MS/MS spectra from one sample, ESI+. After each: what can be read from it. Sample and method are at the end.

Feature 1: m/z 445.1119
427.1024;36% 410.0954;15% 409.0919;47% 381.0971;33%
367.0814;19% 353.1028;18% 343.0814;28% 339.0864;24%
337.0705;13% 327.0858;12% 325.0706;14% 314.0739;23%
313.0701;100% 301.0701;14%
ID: Losses from the precursor: H2O to 427.1024, 2 H2O to 409.0919, CH2O2 + H2O to 381.0971, C5H8O4 to 313.0701. Fragment formulas: 427.1024 C22H19O9+, 409.0919 C22H17O8+, 381.0971 C21H17O7+, 343.0814 C18H15O7+, 339.0864 C19H15O6+, 313.0701 C17H13O6+. Ion C22H21O10+, likely [M+H]+ of C22H20O10; structure open. Class: Flavonoids. tR 187 s.

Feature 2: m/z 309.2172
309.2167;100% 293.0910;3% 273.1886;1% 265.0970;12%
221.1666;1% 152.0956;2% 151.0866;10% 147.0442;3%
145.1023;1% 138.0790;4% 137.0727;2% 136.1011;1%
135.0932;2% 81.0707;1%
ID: Ion formula probably C17H29N2O3+. This scan alone may not settle the call. tR 195 s.

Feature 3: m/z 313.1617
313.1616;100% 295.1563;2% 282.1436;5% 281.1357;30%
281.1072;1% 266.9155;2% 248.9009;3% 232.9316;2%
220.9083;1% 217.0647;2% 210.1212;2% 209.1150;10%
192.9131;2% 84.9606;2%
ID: Losses from the precursor: CH4O to 281.1357. Assigned ions: 281.1357 C13H22NaO5+, 209.1150 C10H18NaO3+. Ion C14H26NaO6+, likely [M+Na]+ of C14H26O6; structure open. tR 194 s.

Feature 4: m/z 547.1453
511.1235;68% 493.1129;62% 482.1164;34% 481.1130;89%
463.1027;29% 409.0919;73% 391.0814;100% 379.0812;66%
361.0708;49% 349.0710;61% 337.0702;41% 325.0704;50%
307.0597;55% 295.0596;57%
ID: Losses from the precursor: 2 H2O to 511.1235, 3 H2O to 493.1129. Peaks explained: 511.1235 C26H23O11+, 493.1129 C26H21O10+, 481.1130 C25H21O10+, 409.0919 C22H17O8+, 379.0812 C21H15O7+, 349.0710 C20H13O6+. Ion formula C26H27O13+; adduct and structure open. Class: Flavonoids. tR 181 s.

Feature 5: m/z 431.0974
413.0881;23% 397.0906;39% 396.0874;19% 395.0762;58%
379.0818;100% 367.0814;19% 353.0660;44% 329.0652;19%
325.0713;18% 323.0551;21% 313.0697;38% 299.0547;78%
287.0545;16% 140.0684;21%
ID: Losses from the precursor: H2O to 413.0881, 2 H2O to 395.0762, CH2O2 + H2O to 367.0814, C5H8O4 to 299.0547. Fragments: 413.0881 C21H17O9+, 395.0762 C21H15O8+, 353.0660 C19H13O7+, 323.0551 C18H11O6+, 313.0697 C17H13O6+, 299.0547 C16H11O6+. Ion formula C21H19O10+; adduct and structure open. Class: Flavonoids. Possibly formed in the source. tR 193 s.

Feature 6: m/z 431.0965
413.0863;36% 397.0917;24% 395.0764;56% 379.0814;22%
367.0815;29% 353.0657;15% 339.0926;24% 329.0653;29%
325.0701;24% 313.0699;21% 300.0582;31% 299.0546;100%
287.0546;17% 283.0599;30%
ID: Losses from the precursor: H2O to 413.0863, 2 H2O to 395.0764, CH2O2 + H2O to 367.0815, C5H8O4 to 299.0546. Fragment formulas: 413.0863 C21H17O9+, 395.0764 C21H15O8+, 299.0546 C16H11O6+. Ion C21H19O10+, likely [M+H]+ of C21H18O10; structure open. Class: Flavonoids. tR 181 s.
Structure candidates for C21H18O10 [M+H]+, most likely first: Derhamnosylmaysin, CC1OC(c2c(O)cc3oc(-c4ccc(O)c(O)c4)cc(=O)c3c2O)C(O)C(O)C1=O (0.12); other (0.88)

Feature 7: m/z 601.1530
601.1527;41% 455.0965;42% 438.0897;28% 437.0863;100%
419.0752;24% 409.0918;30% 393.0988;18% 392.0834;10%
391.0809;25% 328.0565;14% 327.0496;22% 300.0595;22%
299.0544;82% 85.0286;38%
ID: Losses from the precursor: C6H10O4 to 455.0965. Ion formula C27H30NaO14+; adduct and structure open. This ion alone may not settle the call. tR 184 s.

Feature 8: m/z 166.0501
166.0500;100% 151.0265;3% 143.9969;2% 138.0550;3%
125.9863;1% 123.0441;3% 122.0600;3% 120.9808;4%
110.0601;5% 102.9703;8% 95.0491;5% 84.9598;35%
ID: Reads as calcium adduct ion (CaC2H12N3O3+). tR 188 s.

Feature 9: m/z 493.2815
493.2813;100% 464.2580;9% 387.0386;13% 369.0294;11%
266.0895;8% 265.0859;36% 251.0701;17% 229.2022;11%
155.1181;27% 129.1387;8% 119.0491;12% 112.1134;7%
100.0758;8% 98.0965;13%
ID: Ion C28H37N4O4+, likely [M+H]+ of C28H36N4O4; structure open. This scan alone may not settle the call. tR 184 s.
Structure candidates for C28H36N4O4 [M+H]+, most likely first: O=C1C2c3cc(ccc3OC2c2ccc(O)cc2)C2CC(O)=NCCCN1CCCCNCCCN2 (0.22); O=C1CC2NCCCNCCCCN(CCCN1)C(=O)C=Cc1ccc(O)c(c1)Oc1ccc2cc1 (0.12); O=C1CC2NCCCNCCCCN(CCCN1)C(=O)C1c3c(cccc32)OC1c1ccc(O)cc1 (0.12); other (0.54)

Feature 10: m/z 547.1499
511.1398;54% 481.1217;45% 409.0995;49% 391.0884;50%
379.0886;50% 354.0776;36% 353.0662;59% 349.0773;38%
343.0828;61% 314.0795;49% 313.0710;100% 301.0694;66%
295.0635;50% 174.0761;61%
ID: Low-mass fragments fit 174.0761 C7H12NO4+. tR 187 s.

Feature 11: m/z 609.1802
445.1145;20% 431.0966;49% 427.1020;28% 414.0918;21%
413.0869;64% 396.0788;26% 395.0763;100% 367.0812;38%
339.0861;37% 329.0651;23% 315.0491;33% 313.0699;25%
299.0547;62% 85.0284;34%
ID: Fragments: 413.0869 C21H17O9+, 299.0547 C16H11O6+. Ion formula C28H33O15+; adduct and structure open. Class: Flavonoids. tR 198 s.

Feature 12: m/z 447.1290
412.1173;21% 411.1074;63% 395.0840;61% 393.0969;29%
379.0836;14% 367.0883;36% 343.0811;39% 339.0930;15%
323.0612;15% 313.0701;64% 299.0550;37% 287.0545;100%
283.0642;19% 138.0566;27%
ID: Losses from the precursor: 2 H2O to 411.1074, 3 H2O to 393.0969. Ion formula C22H23O10+; adduct and structure open. This scan alone may not settle the call. tR 198 s.

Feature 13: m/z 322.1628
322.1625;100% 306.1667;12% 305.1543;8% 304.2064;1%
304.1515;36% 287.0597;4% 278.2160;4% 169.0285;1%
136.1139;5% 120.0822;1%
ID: Losses from the precursor: H2O to 304.1515. Ion formula probably C15H25NNaO5+. tR 193 s.

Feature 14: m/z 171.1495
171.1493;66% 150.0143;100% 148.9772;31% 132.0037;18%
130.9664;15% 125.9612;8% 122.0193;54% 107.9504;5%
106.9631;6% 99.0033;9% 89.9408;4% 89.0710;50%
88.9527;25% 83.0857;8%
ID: Ion formula probably C9H19N2O+. This spectrum alone may not be enough to confirm it. Much of the strong signal is not assigned to this ion. tR 196 s.

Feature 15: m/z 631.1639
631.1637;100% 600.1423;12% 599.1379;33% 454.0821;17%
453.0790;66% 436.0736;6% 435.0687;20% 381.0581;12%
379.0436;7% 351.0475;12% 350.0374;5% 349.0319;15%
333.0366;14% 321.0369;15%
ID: Losses from the precursor: CH4O to 599.1379. Fragment formulas: 599.1379 C27H28NaO14+, 453.0790 C21H18NaO10+. Tentatively COc1cc2oc(-c3ccc(O)c(O)c3)cc(=O)c2c(O)c1C1OC(CO)C(O)C(O)C1OC1OC(C)C(O)C(O)C1O or a related isomer (C28H32O15, [M+Na]+). tR 191 s.

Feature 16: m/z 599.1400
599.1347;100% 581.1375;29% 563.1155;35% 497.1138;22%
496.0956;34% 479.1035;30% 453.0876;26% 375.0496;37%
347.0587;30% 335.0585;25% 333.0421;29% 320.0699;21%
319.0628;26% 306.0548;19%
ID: Ion formula probably C27H28NaO14+. This scan alone may not settle the call. tR 191 s.

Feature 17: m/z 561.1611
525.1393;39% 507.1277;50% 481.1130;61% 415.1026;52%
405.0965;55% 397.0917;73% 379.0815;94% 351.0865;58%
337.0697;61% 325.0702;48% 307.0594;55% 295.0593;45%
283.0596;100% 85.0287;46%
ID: Losses from the precursor: 2 H2O to 525.1393, C6H10O4 to 415.1026. Fragment formulas: 481.1130 C25H21O10+, 397.0917 C21H17O8+, 379.0815 C21H15O7+, 351.0865 C20H15O6+, 337.0697 C19H13O6+, 283.0596 C16H11O5+. Likely cassiaoccidentalin A, CC1OC(c2c(O)cc3oc(-c4ccc(O)cc4)cc(=O)c3c2O)C(OC2OC(C)C(O)C(O)C2O)C(=O)C1O or a close isomer (C27H28O13, [M+H]+). tR 194 s.

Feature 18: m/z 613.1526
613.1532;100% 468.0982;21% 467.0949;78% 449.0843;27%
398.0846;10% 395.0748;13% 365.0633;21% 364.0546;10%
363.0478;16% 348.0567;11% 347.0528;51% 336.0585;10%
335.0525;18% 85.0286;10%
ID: Losses from the precursor: C6H10O4 to 467.0949. Fragments: 467.0949 C22H20NaO10+, 347.0528 C18H12NaO6+. Ion C28H30NaO14+, likely [M+Na]+ of C28H30O14; structure open. tR 188 s.

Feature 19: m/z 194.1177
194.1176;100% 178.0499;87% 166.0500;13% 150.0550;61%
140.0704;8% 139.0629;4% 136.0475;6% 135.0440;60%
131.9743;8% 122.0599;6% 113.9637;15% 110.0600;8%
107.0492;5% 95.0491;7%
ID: Losses from the precursor: C3H9N to 135.0440. Peaks explained: 150.0550 C8H8NO2+, 140.0704 C7H10NO2+, 135.0440 C8H7O2+, 122.0599 C7H8NO+, 110.0600 C6H8NO+, 95.0491 C6H7O+. Ion C11H16NO2+, likely [M+H]+ of C11H15NO2; structure open. tR 197 s.

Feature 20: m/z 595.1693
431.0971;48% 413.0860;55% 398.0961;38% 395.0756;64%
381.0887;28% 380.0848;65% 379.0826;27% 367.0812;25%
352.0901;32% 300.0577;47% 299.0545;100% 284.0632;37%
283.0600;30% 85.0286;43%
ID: Low-mass fragments fit 85.0286 C4H5O2+. Candidate ion formulas, none certain: C31H28N2NaO9+ (score 0.14, explains 100%). tR 191 s.

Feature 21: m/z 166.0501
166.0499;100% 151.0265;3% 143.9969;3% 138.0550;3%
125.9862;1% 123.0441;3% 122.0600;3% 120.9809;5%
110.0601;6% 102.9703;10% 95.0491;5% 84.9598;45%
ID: Reads as calcium adduct ion (CaC2H12N3O3+). tR 193 s.

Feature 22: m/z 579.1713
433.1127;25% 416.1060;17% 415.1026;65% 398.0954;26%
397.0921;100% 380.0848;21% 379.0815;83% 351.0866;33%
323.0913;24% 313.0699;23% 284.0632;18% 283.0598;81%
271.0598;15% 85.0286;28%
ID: Losses from the precursor: C6H10O4 to 433.1127. Fragment formulas: 433.1127 C21H21O10+, 415.1026 C21H19O9+, 397.0921 C21H17O8+, 351.0866 C20H15O6+, 283.0598 C16H11O5+, 85.0286 C4H5O2+. Likely isovitexin 2''-O-rhamnoside, CC1OC(OC2C(c3c(O)cc4oc(-c5ccc(O)cc5)cc(=O)c4c3O)OC(CO)C(O)C2O)C(O)C(O)C1O or a close isomer (C27H30O14, [M+H]+). tR 182 s.

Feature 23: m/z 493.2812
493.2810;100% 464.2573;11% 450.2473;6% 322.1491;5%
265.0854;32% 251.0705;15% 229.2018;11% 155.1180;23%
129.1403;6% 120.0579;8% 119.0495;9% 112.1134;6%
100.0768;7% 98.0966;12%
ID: Main product ions: 265.0854 C17H13O3+, 251.0705 C16H11O3+, 155.1180 C8H15N2O+. Tentatively O=C1C2c3cc(ccc3OC2c2ccc(O)cc2)C2CC(O)=NCCCN1CCCCNCCCN2 or a related isomer (C28H36N4O4, [M+H]+). Class: 2-arylbenzofuran flavonoids. tR 196 s.
Structure candidates for C28H36N4O4 [M+H]+, most likely first: O=C1C2c3cc(ccc3OC2c2ccc(O)cc2)C2CC(O)=NCCCN1CCCCNCCCN2 (0.35); O=C1CC2NCCCNCCCCN(CCCN1)C(=O)C=Cc1ccc(O)c(c1)Oc1ccc2cc1 (0.12); O=C1CC2NCCCNCCCCN(CCCN1)C(=O)C1c3c(cccc32)OC1c1ccc(O)cc1 (0.11); O=C1CC2NCCCCNCCCN(CCCN1)C(=O)C1c3cc2ccc3OC1c1ccc(O)cc1 (0.06); other (0.36)

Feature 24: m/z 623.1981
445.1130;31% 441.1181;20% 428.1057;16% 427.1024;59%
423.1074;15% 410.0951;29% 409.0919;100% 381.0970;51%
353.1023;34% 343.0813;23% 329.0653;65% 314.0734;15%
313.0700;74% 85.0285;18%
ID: Peaks explained: 427.1024 C22H19O9+, 329.0653 C17H13O7+, 313.0700 C17H13O6+. Ion C29H35O15+, likely [M+H]+ of C29H34O15; structure open. Class: Flavonoids. tR 196 s.

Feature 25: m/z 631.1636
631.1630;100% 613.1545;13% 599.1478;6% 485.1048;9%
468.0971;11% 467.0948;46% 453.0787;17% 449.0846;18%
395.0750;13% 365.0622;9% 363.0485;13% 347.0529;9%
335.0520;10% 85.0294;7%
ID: Losses from the precursor: H2O to 613.1545, C6H10O4 to 485.1048. Tentatively COc1cc2oc(-c3ccc(O)c(O)c3)cc(=O)c2c(O)c1C1OC(CO)C(O)C(O)C1OC1OC(C)C(O)C(O)C1O or a related isomer (C28H32O15, [M+Na]+). tR 185 s.

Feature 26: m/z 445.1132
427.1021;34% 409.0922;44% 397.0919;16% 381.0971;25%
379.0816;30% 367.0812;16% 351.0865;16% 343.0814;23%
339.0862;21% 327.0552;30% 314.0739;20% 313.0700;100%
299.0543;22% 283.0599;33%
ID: Losses from the precursor: H2O to 427.1021, 2 H2O to 409.0922, C5H8O4 to 313.0700, C6H10O5 to 283.0599. Fragment formulas: 427.1021 C22H19O9+, 409.0922 C22H17O8+, 313.0700 C17H13O6+, 283.0599 C16H11O5+. Ion C22H21O10+, likely [M+H]+ of C22H20O10; structure open. tR 192 s.

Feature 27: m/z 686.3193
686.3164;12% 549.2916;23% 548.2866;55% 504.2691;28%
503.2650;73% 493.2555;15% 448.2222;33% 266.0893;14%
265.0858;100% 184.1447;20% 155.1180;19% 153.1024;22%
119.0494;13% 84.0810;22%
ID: Low-mass fragments fit 155.1180 C8H15N2O+, 153.1024 C8H13N2O+, 84.0810 C5H10N+. Possible markers: 84.0810 (lysine or pipecolate immonium). tR 195 s.

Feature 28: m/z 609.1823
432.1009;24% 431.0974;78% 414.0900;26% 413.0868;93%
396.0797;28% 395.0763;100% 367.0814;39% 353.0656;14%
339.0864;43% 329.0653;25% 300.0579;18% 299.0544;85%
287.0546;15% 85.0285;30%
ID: Fragments: 431.0974 C21H19O10+, 413.0868 C21H17O9+, 299.0544 C16H11O6+. Ion C28H33O15+, likely [M+H]+ of C28H32O15; structure open. tR 192 s.

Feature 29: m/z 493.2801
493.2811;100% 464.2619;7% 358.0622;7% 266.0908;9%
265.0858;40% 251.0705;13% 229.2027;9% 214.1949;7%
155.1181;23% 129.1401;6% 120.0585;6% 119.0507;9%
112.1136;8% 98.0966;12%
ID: Tentatively O=C1C2c3cc(ccc3OC2c2ccc(O)cc2)C2CC(O)=NCCCN1CCCCNCCCN2 or a related isomer (C28H36N4O4, [M+H]+). This scan alone may not settle the call. tR 190 s.
Structure candidates for C28H36N4O4 [M+H]+, most likely first: O=C1C2c3cc(ccc3OC2c2ccc(O)cc2)C2CC(O)=NCCCN1CCCCNCCCN2 (0.30); O=C1CC2NCCCCNCCCN(CCCN1)C(=O)C1c3cc2ccc3OC1c1ccc(O)cc1 (0.07); O=C1CC2NCCCNCCCCN(CCCN1)C(=O)C=Cc1ccc(O)c(c1)Oc1ccc2cc1 (0.06); O=C1CC2NCCCNCCCCN(CCCN1)C(=O)C1c3c(cccc32)OC1c1ccc(O)cc1 (0.05); other (0.52)

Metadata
Organism or sample type: Zea mays with Bacillus subtilis
Acquired on: Q-Exactive
Preparation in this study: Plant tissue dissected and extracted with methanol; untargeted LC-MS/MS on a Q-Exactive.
Material: corn plant tissue
Treatment: Bacillus subtilis inoculation
Extract: methanol
Dataset: Corn-Bacillus Interaction V
